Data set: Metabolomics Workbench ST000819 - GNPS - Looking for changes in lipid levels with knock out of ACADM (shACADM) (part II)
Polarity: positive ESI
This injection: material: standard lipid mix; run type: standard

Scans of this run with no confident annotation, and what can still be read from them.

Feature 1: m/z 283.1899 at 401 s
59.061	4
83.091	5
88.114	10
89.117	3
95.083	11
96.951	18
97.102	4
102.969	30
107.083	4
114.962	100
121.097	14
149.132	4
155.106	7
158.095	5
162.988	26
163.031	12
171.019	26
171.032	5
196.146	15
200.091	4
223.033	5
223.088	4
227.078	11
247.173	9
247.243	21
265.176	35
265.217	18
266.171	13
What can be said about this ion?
Best ion formula, uncertain: C16H27O4+. This spectrum alone may not be enough to confirm it.

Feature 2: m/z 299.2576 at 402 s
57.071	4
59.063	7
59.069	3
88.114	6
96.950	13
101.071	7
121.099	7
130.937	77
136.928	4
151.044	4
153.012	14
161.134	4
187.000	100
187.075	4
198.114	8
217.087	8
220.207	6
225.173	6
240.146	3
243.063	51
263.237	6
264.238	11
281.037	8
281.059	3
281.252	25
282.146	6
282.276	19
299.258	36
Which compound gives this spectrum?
Best ion formula, uncertain: C18H35O3+. This spectrum alone may not be enough to confirm it. Some main peaks are unassigned, so the spectrum may be mixed.

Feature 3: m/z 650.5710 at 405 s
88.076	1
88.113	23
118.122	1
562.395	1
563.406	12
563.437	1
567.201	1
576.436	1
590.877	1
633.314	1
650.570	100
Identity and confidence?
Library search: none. No formula scored well. Low-mass fragments fit 118.122 C6H16NO+, 88.113 C5H14N+.
